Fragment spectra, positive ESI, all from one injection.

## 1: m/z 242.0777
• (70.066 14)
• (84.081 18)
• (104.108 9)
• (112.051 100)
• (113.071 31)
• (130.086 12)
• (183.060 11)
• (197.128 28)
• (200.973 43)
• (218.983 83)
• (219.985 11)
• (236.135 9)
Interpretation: Ion formula probably C9H17KNO4+. Another ion of the same compound would help confirm this. RT = 1.4 min

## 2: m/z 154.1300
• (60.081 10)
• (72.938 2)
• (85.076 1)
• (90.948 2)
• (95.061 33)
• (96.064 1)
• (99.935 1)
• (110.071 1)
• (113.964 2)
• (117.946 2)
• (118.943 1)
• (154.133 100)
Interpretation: No annotation. RT = 1.3 min

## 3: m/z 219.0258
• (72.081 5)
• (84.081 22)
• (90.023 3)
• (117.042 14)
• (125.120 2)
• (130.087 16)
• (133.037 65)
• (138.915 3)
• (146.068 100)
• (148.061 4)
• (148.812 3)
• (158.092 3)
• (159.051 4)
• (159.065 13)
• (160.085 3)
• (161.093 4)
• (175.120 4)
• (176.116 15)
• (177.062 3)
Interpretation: No confident match or formula. RT = 1.4 min

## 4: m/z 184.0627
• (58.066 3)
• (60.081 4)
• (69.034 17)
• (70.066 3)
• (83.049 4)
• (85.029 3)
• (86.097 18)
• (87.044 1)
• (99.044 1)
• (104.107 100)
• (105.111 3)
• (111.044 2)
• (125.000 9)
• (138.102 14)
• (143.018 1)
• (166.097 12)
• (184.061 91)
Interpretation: Neutral losses: SO3 to 104.107. Tentative formulas, best first: C5H14NO4S+ (score 0.78, explains 67%). Under C5H14NO4S+: peaks explained: 104.107 C5H14NO+, 86.097 C5H12N+, 69.034 C4H5O+. RT = 1.4 min

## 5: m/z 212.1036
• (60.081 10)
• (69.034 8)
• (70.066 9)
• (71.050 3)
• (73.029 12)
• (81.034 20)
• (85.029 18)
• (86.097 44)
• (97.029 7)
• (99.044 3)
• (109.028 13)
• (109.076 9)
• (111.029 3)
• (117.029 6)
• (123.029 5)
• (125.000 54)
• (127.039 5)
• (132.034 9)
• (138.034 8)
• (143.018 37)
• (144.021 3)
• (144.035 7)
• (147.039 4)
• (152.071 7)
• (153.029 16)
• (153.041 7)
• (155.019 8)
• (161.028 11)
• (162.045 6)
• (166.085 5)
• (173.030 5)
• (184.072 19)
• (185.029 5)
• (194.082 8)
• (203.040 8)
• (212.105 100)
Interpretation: Composition C7H19NO4P+; not identified further. A better scan would help confirm this. RT = 1.5 min

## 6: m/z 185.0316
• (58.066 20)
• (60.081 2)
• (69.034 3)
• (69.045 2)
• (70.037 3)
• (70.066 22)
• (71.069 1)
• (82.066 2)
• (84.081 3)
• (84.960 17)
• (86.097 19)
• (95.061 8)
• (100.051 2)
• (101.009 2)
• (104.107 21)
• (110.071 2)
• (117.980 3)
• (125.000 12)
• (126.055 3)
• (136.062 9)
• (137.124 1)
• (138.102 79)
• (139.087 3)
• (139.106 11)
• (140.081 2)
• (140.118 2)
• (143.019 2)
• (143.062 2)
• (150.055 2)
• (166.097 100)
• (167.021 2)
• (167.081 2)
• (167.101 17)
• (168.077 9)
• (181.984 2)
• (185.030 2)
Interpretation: Ion formula probably C5H10KN2O3+. Another ion of the same compound would help confirm this. Some main peaks are unassigned, so the spectrum may be mixed. RT = 1.4 min

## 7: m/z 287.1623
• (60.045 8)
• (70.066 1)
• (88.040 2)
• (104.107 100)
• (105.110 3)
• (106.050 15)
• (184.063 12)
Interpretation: Fragments with one fitting formula: 104.107 C5H14NO+, 60.045 C2H6NO+. RT = 1.5 min

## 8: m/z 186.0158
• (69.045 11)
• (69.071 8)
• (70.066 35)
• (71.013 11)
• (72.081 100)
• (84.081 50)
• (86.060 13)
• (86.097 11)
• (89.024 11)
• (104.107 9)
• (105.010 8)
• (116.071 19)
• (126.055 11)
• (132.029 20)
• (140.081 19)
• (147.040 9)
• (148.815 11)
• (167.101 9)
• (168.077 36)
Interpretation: Composition C5H9KNO4+; not identified further. Another ion of the same compound would help confirm this. Some main peaks are unassigned, so the spectrum may be mixed. RT = 1.4 min

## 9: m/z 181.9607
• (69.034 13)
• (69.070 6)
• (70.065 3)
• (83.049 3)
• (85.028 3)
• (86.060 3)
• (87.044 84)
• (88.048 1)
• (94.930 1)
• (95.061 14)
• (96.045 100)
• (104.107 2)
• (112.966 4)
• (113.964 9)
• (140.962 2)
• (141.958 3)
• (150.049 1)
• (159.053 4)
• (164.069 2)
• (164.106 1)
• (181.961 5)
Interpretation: Reads as inorganic or metal-containing ion. A better scan would help confirm this. RT = 1.4 min

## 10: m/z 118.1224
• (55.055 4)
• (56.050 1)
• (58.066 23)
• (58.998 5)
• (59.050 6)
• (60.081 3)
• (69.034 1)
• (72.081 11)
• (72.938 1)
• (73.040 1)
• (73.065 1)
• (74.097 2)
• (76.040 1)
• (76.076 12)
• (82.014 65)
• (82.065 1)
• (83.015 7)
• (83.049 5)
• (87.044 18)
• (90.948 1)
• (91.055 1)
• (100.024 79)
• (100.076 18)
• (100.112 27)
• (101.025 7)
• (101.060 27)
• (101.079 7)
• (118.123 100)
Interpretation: Composition C6H16NO+; not identified further. RT = 1.4 min

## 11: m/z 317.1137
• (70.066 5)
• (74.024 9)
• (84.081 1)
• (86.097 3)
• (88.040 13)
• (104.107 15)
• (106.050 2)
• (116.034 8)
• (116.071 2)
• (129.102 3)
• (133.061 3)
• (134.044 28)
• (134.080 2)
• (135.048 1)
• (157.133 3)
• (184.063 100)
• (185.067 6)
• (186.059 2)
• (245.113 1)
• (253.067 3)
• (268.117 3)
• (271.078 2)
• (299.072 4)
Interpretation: Ion formula probably C16H22KO4+. Another ion of the same compound would help confirm this. RT = 1.5 min

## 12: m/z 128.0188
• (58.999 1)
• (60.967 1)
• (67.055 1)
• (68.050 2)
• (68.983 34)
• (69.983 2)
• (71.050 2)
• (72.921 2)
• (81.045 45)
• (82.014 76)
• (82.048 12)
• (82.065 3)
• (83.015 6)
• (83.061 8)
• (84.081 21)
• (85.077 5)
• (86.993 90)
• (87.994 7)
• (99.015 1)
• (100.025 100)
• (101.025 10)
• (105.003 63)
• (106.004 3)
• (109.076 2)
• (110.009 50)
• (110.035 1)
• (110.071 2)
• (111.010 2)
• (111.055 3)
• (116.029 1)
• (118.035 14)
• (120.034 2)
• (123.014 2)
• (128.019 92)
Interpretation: Reads as magnesium adduct ion (MgC3H6NO3+). RT = 1.4 min

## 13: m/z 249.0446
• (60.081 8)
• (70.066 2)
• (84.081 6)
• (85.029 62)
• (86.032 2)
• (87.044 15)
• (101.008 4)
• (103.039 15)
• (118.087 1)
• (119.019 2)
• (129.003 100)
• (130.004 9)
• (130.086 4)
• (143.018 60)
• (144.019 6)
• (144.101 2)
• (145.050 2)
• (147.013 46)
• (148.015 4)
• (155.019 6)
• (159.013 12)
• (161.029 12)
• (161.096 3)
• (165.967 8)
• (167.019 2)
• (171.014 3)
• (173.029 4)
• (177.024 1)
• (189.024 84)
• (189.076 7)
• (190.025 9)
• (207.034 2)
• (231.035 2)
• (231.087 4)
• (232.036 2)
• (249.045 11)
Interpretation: Neutral losses: C2H4O2 to 189.024. Fragments with one fitting formula: 103.039 C4H7O3+, 87.044 C4H7O2+, 85.029 C4H5O2+. RT = 1.4 min

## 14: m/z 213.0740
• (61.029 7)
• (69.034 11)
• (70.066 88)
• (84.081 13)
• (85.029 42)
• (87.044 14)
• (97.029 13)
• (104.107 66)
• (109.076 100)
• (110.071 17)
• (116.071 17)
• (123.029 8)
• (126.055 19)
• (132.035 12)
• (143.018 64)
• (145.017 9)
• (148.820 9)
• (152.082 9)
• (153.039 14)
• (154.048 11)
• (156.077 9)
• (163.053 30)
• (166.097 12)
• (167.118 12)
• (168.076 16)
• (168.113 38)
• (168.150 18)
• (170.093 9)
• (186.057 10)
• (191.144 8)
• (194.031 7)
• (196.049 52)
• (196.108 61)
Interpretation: Tentatively Arginine, NC(N)=NCCCC(N)C(=O)O or a related isomer (C6H14N4O2, [M+K]+). Another ion of the same compound would help confirm this. RT = 1.4 min.
Assigned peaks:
- 61.029 = C2H5O2+
- 69.034 = C4H5O+
- 70.066 = C4H8N+
- 84.081 = C5H10N+
- 85.029 = C4H5O2+
- 87.044 = C4H7O2+
- 104.107 = C5H14NO+
- 109.076 = C6H9N2+
- 110.071 = C5H8N3+
- 116.071 = C5H10NO2+ (loss of CH4KN3)
- 156.077 = C6H10N3O2+ (loss of H4KN)
- 196.049 = C6H11KN3O2+ (loss of NH3)

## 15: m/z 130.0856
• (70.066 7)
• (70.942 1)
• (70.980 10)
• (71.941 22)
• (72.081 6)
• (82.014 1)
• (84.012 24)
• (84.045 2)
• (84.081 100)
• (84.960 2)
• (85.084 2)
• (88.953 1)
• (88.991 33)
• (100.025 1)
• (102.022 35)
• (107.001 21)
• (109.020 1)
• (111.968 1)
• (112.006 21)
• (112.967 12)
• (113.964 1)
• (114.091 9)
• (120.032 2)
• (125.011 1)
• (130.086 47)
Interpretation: Ion C6H12NO2+, likely [M+H]+ of C6H11NO2; structure open. RT = 1.3 min

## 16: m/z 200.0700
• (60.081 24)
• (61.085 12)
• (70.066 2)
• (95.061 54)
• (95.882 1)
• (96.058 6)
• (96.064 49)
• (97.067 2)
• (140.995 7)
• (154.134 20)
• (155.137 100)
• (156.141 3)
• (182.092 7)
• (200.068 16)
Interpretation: Fragments with one fitting formula: 95.061 C5H7N2+, 60.081 C3H10N+. RT = 1.4 min

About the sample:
Organisms in the study include: Bacteria, Fungi
MS platform: Q Exactive Plus
Preparation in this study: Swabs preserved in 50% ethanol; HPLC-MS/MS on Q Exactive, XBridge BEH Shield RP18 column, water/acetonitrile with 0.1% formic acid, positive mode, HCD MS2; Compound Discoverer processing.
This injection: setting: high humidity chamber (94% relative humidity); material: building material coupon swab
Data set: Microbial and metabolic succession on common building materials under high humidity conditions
